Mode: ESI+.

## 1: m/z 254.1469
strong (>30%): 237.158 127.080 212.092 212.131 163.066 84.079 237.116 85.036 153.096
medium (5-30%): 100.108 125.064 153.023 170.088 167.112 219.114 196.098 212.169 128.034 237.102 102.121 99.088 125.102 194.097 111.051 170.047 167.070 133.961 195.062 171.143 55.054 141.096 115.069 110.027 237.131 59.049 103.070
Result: Small ions: 59.049 C3H7O+, 55.054 C4H7+. No confident formula. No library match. Eluted at 14 s.

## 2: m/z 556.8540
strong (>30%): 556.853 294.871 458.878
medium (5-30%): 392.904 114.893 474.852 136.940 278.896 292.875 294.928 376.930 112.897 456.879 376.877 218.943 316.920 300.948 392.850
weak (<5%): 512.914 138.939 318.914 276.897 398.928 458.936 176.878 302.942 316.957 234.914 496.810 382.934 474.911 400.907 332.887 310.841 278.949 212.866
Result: Reads as inorganic or metal-containing ion. (p = 0.80). Eluted at 24 s.

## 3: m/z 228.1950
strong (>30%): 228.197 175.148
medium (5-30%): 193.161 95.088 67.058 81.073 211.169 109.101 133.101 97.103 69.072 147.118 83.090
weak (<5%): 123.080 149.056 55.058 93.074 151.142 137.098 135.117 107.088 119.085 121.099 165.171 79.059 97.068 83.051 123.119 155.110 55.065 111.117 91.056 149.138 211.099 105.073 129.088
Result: The ion is C13H26NO2+. Eluted at 31 s.

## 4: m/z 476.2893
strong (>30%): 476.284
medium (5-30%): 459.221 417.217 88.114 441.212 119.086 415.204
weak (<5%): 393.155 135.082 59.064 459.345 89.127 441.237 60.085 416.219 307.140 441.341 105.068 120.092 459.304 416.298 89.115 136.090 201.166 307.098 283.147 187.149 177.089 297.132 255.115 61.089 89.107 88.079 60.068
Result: Precursor loses C3H9N to 417.217. Small ions: 135.082 C9H11O+, 119.086 C9H11+. No confident formula. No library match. Eluted at 32 s.

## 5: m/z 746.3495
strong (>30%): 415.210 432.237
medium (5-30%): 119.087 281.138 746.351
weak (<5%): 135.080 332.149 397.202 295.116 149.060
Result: Small ions: 119.087 C9H11+. Candidate ion formulas, none certain: C42H52NO11+ (score 0.16, explains 100%). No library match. Eluted at 40 s.

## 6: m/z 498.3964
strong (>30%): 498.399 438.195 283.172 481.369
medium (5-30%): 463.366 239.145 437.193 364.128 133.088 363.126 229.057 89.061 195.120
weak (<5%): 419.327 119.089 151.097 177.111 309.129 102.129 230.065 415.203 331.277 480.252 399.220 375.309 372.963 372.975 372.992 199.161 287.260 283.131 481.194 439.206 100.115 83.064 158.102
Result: Tentative composition C25H56NO8+. This spectrum alone may not be enough to confirm it. Eluted at 44 s.

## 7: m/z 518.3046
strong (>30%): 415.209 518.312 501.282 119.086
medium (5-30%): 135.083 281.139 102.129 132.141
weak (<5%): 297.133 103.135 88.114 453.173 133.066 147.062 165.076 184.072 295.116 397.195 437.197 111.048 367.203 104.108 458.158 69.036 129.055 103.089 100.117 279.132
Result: Precursor loses NH3 to 501.282. Small ions: 119.086 C9H11+, 102.129 C6H16N+. No confident formula. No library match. Eluted at 47 s.

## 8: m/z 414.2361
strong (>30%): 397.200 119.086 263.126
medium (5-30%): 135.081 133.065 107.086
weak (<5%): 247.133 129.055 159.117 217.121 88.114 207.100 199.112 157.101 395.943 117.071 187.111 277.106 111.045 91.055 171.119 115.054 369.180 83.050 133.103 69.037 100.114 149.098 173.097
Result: Small ions: 119.086 C9H11+, 107.086 C8H11+. Candidate ion formulas, none certain: C23H32N3O4+ (score 0.27, explains 92%). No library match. Eluted at 54 s.

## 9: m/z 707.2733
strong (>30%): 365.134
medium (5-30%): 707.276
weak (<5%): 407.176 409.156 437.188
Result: [2M+Na]+ of C20H22O5; a weak lead is Di(propylene glycol) dibenzoate, CC(COCC(C)OC(=O)c1ccccc1)OC(=O)c1ccccc1 or something close to it. This ion alone may not settle the call. (p = 0.55). Eluted at 55 s.

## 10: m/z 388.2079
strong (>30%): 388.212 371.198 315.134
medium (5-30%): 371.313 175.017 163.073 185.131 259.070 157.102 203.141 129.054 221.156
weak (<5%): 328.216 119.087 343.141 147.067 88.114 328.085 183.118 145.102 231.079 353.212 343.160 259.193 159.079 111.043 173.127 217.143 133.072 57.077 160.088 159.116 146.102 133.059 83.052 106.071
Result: Precursor loses C8H13NO5 to 185.131. Small ions: 157.102 C12H13+. No confident formula. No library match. Eluted at 59 s.

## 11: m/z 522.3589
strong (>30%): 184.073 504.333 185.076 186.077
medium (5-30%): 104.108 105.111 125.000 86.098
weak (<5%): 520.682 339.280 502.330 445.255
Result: Small ions: 104.108 C5H14NO+, 86.098 C5H12N+. Commonly read as 104.108 (choline), though other structures fit. No confident formula. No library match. Eluted at 82 s.

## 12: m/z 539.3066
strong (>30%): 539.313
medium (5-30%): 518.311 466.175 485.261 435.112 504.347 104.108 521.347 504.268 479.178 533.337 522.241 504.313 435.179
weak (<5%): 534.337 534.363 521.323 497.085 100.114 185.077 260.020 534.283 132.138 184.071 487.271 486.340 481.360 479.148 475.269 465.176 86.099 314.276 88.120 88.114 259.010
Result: Small ions: 132.138 C7H18NO+, 104.108 C5H14NO+. Commonly read as 104.108 (choline), though other structures fit. No confident formula. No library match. Eluted at 103 s.

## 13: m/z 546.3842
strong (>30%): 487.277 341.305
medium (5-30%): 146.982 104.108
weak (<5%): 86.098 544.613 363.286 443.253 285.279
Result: Tentative composition C27H58NNaO6P+. Eluted at 133 s.

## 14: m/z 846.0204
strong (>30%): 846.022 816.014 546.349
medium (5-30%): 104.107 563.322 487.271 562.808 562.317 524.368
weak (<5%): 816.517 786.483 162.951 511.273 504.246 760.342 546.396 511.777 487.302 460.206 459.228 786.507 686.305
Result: Precursor loses CH2O to 816.014. Small ions: 104.107 C5H14NO+. Commonly read as 104.107 (choline), though other structures fit. No confident formula. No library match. Eluted at 141 s.

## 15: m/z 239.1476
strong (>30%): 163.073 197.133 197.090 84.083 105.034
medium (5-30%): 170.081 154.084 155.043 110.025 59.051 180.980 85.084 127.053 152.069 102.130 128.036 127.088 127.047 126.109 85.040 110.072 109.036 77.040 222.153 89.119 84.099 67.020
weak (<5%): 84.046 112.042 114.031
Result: Small ions: 85.040 C3H5N2O+. No confident formula. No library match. Eluted at 174 s.

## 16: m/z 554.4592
strong (>30%): 554.458 [C29H64NO8+ (precursor)] 537.433 [C29H61O8+ (NH3 lost)]
medium (5-30%): 371.101 355.068 420.187
weak (<5%): 327.202 [C14H31O8+] 223.063 133.086 266.999 281.051 89.061 343.320 177.111 419.180 299.293 [C19H39O2+] 207.030 552.490
Result: [M+NH4]+ of C29H60O8; a weak lead is CCCCCCCCCCCCCCCOCCOCCOCCOCCOCCOCCOCCO or something close to it. (p = 0.52). Eluted at 174 s.
Chance of each structure for C29H60O8 [M+NH4]+: CCCCCCCCCCCCCCCOCCOCCOCCOCCOCCOCCOCCO, p=0.52; CC(C)CCCC(C)CCCC(C)CCOCCOCCOCCOCCOCCOCCOCCO, p=0.05; other, p=0.43

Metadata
Sample origin: Rattus norvegicus
This injection: method: RP LC-QTOF; time: 14 week of age; treatment: untrained control; sex: Male; material: plasma; strain: high capacity runner (HCR)
Project: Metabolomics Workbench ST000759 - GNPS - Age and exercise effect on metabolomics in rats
